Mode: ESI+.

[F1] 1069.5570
423.3627 100 C30H47O+
145.0497 82 C6H9O4+
85.0286 82 C4H5O2+
127.0391 51 C6H7O3+
95.0856 31 C7H11+
141.0182 31 C6H5O4+
201.1637 27 C15H21+
217.1954 27 C16H25+
71.0495 25 C4H7O+
405.3515 25 C30H45+
177.1638 24 C13H21+
203.1799 23 C15H23+
109.1013 23 C8H13+
129.0550 21 C6H9O3+
189.1634 19 C14H21+
161.1327 18 C12H17+
121.1012 16 C9H13+
101.0235 16 C4H5O3+
123.1169 16 C9H15+
149.1325 16 C11H17+
175.1488 15 C13H19+
135.1171 15 C10H15+
107.0856 14 C8H11+
147.1172 14 C11H15+
191.1796 12 C14H23+
119.0858 12 C9H11+
424.3652 11
215.1794 10 C16H23+
187.1485 10 C14H19+
83.0495 10 C5H7O+
81.0702 10 C6H9+
365.3209 10 C27H41+
163.1486 10 C12H19+
133.1014 9 C10H13+
447.3477 9 C28H47O4+
229.1951 9 C17H25+
Interpretation: [M+H]+ of C54H84O21; probably Soyasaponin bg, CC1=C(O)C(=O)CC(OC2CC(C)(C)CC3C4=CCC5C6(C)CCC(OC7OC(C(=O)O)C(O)C(O)C7OC7OC(CO)C(O)C(O)C7OC7OC(C)C(O)C(O)C7O)C(C)(CO)C6CCC5(C)C4(C)CCC23C)O1 or a near isomer. Observed at 2.3 min.
Ranked candidates: Soyasaponin bg, CC1=C(O)C(=O)CC(OC2CC(C)(C)CC3C4=CCC5C6(C)CCC(OC7OC(C(=O)O)C(O)C(O)C7OC7OC(CO)C(O)C(O)C7OC7OC(C)C(O)C(O)C7O)C(C)(CO)C6CCC5(C)C4(C)CCC23C)O1 as [M+H]+: 21%; Primulic acid, CC1OC(OC2C(OC3CCC4(C)C(CCC5(C)C4CC=C4C6CC(C)(C)CCC6(CO)C(O)CC45C)C3(C)C)OC(C(=O)O)C(OC3OC(COC4OC(CO)C(O)C(O)C4O)C(O)C(O)C3O)C2O)C(O)C(O)C1O as [M+H-2H2O]+: 3%; not listed: 76%

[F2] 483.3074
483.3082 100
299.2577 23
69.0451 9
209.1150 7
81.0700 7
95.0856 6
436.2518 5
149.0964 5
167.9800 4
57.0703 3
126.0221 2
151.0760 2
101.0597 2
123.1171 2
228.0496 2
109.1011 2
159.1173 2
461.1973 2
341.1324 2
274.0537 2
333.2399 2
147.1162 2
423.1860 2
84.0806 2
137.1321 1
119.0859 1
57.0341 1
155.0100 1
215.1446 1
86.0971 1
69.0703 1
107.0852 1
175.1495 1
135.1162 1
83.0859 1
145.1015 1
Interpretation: Low-mass fragments fit 159.1173 C12H15+, 151.0760 C9H11O2+, 149.0964 C10H13O+, 147.1162 C11H15+, 137.1321 C10H17+, 135.1162 C10H15+, 123.1171 C9H15+, 119.0859 C9H11+, 109.1011 C8H13+, 107.0852 C8H11+, 101.0597 C5H9O2+, 95.0856 C7H11+, 86.0971 C5H12N+, 84.0806 C5H10N+, 83.0859 C6H11+, 81.0700 C6H9+, 69.0703 C5H9+, 69.0451 C3H5N2+, 57.0703 C4H9+, 57.0341 C3H5O+. Observed at 2.4 min.

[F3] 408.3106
355.2636 100 C24H35O2+
337.2522 55 C24H33O+
373.2739 38 C24H37O3+
135.0805 31 C9H11O+
243.2112 21 C18H27+
95.0857 17 C7H11+
81.0702 17 C6H9+
356.2673 17
145.1018 14 C11H13+
105.0698 10 C8H9+
107.0856 9 C8H11+
109.1012 9 C8H13+
367.1557 8
151.0755 8 C9H11O2+
159.1178 8 C12H15+
161.1326 7 C12H17+
121.1014 7 C9H13+
147.1171 7 C11H15+
131.0864 7 C10H11+
123.0438 7 C7H7O2+
377.1350 7
319.2431 7 C24H31+
93.0700 6 C7H9+
213.1641 6 C16H21+
149.0959 5 C10H13O+
69.0705 5 C5H9+
199.1477 5 C15H19+
119.0856 5 C9H11+
341.2050 5
149.1317 5 C11H17+
241.1948 5
135.1171 4 C10H15+
175.1115 4 C12H15O+
126.0220 4
349.1461 4
201.1653 4
Interpretation: [M+NH4]+ of C24H38O4; a weak lead is 7alpha-hydroxy-3-oxo-5beta-cholan-24-oate, CC(CCC(=O)O)C1CCC2C3C(O)CC4CC(=O)CCC4(C)C3CCC12C or something close to it. Observed at 2.5 min.
Ranked candidates for C24H38O4 [M+NH4]+: Apocholic acid, CC(CCC(=O)O)C1CCC2=C3CCC4CC(O)CCC4(C)C3CC(O)C21C: 30%; 7alpha-hydroxy-3-oxo-5beta-cholan-24-oate, CC(CCC(=O)O)C1CCC2C3C(O)CC4CC(=O)CCC4(C)C3CCC12C: 12%; not listed: 58%

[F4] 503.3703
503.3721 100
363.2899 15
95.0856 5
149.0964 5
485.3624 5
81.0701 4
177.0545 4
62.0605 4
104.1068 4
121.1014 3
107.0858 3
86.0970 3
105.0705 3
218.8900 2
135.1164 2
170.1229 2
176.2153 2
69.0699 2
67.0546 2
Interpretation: Low-mass fragments fit 149.0964 C10H13O+, 135.1164 C10H15+, 121.1014 C9H13+, 107.0858 C8H11+, 105.0705 C8H9+, 104.1068 C5H14NO+, 95.0856 C7H11+, 86.0970 C5H12N+, 81.0701 C6H9+, 69.0699 C5H9+, 67.0546 C5H7+, 62.0605 C2H8NO+. Often a marker: 104.1068 (choline), 86.0970 (leucine or isoleucine immonium); isomers are possible. Formula candidates: C26H51N2O7+, score 0.17. Observed at 2.5 min.

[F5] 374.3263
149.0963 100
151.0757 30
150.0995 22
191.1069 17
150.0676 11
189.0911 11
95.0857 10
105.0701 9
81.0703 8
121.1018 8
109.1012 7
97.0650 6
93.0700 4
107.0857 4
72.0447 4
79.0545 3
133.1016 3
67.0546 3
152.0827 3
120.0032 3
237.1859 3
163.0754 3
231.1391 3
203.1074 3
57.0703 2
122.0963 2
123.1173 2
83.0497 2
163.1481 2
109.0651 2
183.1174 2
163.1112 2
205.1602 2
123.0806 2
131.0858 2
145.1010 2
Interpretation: Formula candidates: C21H44NO4+, score 0.80. The first would be C21H40O4 as [M+NH4]+. If C21H44NO4+: assigned ions: 151.0757 C9H11O2+, 149.0963 C10H13O+, 121.1018 C9H13+, 109.1012 C8H13+, 105.0701 C8H9+, 97.0650 C6H9O+, 95.0857 C7H11+, 81.0703 C6H9+. Observed at 2.5 min.

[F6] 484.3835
89.0598 100 C4H9O2+
133.0861 48 C6H13O3+
71.0859 31 C5H11+
85.1013 26 C6H13+
57.0704 21 C4H9+
299.2577 20
224.0922 17
177.1123 16 C8H17O4+
198.9746 14
312.2610 14
311.2573 11
467.3593 11 C24H51O8+
88.0393 10
104.1070 8
393.1779 8
83.0858 7 C6H11+
155.0107 7
73.0650 7 C4H9O+
69.0702 7 C5H9+
117.0911 6 C6H13O2+
95.0855 6 C7H11+
229.2158 3
81.0701 3
273.2416 3
97.1013 3
177.0557 3
98.9843 3
105.1105 3
106.0502 2
185.1905 2
180.0659 2
221.1392 2
141.1636 2
145.0856 2
193.8772 2
67.0546 2
Interpretation: [M+NH4]+ of C24H50O8; a weak lead is CCCCCCCCCCOCCOCCOCCOCCOCCOCCOCCO or something close to it. Observed at 2.6 min.
Ranked candidates for C24H50O8 [M+NH4]+: CCCCCCCCCCOCCOCCOCCOCCOCCOCCOCCO: 63%; not listed: 37%

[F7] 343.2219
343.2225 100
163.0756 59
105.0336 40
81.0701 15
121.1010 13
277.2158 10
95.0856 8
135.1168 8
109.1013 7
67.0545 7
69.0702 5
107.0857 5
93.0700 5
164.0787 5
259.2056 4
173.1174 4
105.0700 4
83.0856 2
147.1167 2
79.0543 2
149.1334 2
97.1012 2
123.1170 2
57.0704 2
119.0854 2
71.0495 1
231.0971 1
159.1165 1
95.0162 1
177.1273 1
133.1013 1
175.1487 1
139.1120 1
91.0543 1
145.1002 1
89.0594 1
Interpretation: Low-mass fragments fit 173.1174 C9H17O3+, 135.1168 C10H15+, 121.1010 C9H13+, 109.1013 C8H13+, 107.0857 C8H11+, 105.0700 C8H9+, 95.0856 C7H11+, 93.0700 C7H9+, 81.0701 C6H9+, 69.0702 C5H9+, 67.0545 C5H7+. Formula candidates: C17H31N2O5+, score 0.27. Observed at 2.6 min.

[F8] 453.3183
453.3187 100 C24H46NaO6+ precursor
115.0366 36 C3H8NaO3+
162.0219 8
299.2575 7 C18H35O3+
155.0105 4
282.2788 4
95.0855 4 C7H11+
361.2717 4 C21H38NaO3+
81.0701 3 C6H9+
98.9841 3
74.0062 2
109.1014 2 C8H13+
71.0857 1
57.0705 1
89.0600 1
120.0115 1
69.0701 1
123.1170 1
121.1012 1
173.0219 1
135.1171 1
93.0695 1
97.1014 1
107.0853 1
177.7821 1
67.0546 1
300.2607 1
Interpretation: Ion formula probably C24H46NaO6+. Observed at 2.6 min.

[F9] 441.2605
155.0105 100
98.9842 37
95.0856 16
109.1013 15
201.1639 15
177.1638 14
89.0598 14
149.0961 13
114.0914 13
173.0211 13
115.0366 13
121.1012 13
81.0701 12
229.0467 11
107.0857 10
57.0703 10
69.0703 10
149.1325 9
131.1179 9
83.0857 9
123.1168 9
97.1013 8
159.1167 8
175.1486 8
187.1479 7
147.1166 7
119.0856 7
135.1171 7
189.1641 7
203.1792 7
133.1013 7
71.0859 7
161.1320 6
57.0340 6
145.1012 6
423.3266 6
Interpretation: Low-mass fragments fit 161.1320 C12H17+, 159.1167 C12H15+, 149.1325 C11H17+, 149.0961 C10H13O+, 147.1166 C11H15+, 145.1012 C11H13+, 135.1171 C10H15+, 133.1013 C10H13+, 131.1179 C6H15N2O+, 123.1168 C9H15+, 121.1012 C9H13+, 119.0856 C9H11+, 114.0914 C6H12NO+, 109.1013 C8H13+, 107.0857 C8H11+, 97.1013 C7H13+, 95.0856 C7H11+, 89.0598 C4H9O2+, 83.0857 C6H11+, 81.0701 C6H9+, 71.0859 C5H11+, 69.0703 C5H9+, 57.0703 C4H9+, 57.0340 C3H5O+. Observed at 2.6 min.

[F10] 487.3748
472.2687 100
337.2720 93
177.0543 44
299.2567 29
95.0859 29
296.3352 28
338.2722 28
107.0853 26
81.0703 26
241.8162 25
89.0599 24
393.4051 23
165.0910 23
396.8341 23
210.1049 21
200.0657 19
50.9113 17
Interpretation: Low-mass fragments fit 107.0853 C8H11+, 95.0859 C7H11+, 89.0599 C4H9O2+, 81.0703 C6H9+. Often a marker: 89.0599 (polyethylene glycol unit); isomers are possible. Observed at 2.6 min.

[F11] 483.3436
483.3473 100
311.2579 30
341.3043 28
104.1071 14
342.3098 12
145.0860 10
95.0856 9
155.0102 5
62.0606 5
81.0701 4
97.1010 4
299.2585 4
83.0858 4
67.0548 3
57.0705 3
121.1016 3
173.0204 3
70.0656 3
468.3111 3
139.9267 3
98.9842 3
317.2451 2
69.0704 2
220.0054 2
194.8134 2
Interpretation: Low-mass fragments fit 145.0860 C7H13O3+, 121.1016 C9H13+, 104.1071 C5H14NO+, 97.1010 C7H13+, 95.0856 C7H11+, 83.0858 C6H11+, 81.0701 C6H9+, 70.0656 C4H8N+, 69.0704 C5H9+, 67.0548 C5H7+, 62.0606 C2H8NO+, 57.0705 C4H9+. Often a marker: 104.1071 (choline); isomers are possible. Observed at 2.6 min.

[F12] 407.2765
407.2770 100 C22H40NaO5+ precursor
350.1944 3
151.0757 3 C9H11O2+
81.0701 1 C6H9+
159.1175 1 C12H15+
187.1503 1
69.0702 1 C5H9+
243.1689 1
78.9843 1
Interpretation: C22H40NaO5+; most likely C22H40O5 as [M+Na]+. No structure assigned. Another ion of the same compound would help confirm this. Observed at 2.6 min.

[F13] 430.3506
149.0961 100 C10H13O+
115.0367 55 C3H8NaO3+
367.3330 27
104.1071 22 C5H14NO+
165.0916 21
150.0999 20
95.0856 11 C7H11+
225.0446 10
109.1012 8 C8H13+
161.0732 8
95.0259 8
271.2054 7
145.1334 7
123.1169 6 C9H15+
81.0704 6 C6H9+
166.0533 6
105.0698 6 C8H9+
107.0861 6 C8H11+
309.8965 5
173.0003 5
Interpretation: Ion formula probably C22H49NNaO5+. Another ion of the same compound would help confirm this. Observed at 2.6 min.

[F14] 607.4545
607.4549 100 C34H64NaO7+ precursor
337.2350 61 C18H34NaO4+
338.2386 7
293.2077 5 C16H30NaO3+
168.0654 2
89.0595 1
343.1083 1
317.2368 1
262.9854 1
303.9760 1
101.0152 1
212.2410 1
Interpretation: Ion formula probably C34H64NaO7+. Observed at 2.6 min.

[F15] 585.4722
279.2318 100 C18H31O2+
95.0857 51 C7H11+
81.0699 48 C6H9+
297.2434 39 C18H33O3+
109.1013 36 C8H13+
123.1169 23 C9H15+
261.2214 23 C18H29O+
135.1168 12 C10H15+
447.3516 10
121.1013 9 C9H13+
67.0547 8 C5H7+
137.1321 7 C10H17+
69.0702 7 C5H9+
161.1328 7 C12H17+
145.1021 7 C11H13+
93.0702 7 C7H9+
253.2172 7 C16H29O2+
386.9783 6
113.1117 6
531.1396 6
119.0856 6 C9H11+
286.0865 6
147.1172 6 C11H15+
97.1012 6 C7H13+
151.1474 5 C11H19+
97.0764 5
468.2554 5
85.0649 5 C5H9O+
83.0858 5 C6H11+
157.0536 5
Interpretation: Ion formula probably C34H65O7+. Observed at 2.6 min.
